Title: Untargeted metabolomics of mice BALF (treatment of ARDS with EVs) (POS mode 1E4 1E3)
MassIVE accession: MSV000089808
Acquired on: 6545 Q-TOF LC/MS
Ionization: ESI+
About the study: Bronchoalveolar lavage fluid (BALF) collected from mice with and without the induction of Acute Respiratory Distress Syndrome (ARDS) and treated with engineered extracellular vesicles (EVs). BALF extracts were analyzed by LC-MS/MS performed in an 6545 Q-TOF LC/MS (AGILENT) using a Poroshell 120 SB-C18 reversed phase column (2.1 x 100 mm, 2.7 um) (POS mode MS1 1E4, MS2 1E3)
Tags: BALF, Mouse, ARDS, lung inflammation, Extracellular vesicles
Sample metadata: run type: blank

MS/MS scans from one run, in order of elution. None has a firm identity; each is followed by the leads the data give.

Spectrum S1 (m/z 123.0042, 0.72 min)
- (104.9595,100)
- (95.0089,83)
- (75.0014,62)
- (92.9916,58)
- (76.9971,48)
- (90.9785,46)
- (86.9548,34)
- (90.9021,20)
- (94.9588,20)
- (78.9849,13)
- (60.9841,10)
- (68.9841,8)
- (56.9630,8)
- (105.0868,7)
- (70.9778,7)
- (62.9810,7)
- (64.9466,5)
Neutral losses: CO to 95.0089, CH4O to 90.9785, CH4S to 75.0014.

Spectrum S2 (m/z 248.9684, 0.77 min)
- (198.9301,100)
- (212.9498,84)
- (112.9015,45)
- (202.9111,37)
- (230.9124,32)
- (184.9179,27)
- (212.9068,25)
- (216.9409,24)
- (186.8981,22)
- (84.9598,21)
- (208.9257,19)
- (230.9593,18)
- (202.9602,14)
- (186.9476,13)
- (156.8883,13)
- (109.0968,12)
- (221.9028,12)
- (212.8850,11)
Reads as inorganic or metal-containing ion. This scan alone may not settle the call.

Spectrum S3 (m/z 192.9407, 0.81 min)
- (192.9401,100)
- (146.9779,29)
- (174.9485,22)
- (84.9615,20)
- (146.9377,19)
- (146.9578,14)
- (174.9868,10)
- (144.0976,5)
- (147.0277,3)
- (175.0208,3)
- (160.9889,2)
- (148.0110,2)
Reads as inorganic or metal-containing ion. This scan alone may not settle the call.

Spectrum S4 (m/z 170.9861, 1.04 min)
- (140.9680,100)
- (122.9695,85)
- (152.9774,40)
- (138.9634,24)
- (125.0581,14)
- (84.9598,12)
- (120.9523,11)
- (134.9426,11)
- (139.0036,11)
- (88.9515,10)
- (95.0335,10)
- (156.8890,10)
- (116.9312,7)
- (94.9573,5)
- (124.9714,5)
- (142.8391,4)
Reads as inorganic or metal-containing ion.

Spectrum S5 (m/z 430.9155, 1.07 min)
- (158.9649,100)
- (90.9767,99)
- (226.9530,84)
Reads as inorganic or metal-containing ion.

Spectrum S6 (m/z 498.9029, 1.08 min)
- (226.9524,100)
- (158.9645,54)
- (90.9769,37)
Probably not a sample metabolite as such: salt cluster ion, C7H3O10F6Na6+.

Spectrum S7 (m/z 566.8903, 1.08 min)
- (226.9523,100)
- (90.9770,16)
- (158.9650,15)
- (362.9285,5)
Reads as inorganic or metal-containing ion.

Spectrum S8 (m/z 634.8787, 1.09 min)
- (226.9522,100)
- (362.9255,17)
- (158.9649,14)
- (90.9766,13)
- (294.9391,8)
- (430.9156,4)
Reads as inorganic or metal-containing ion.
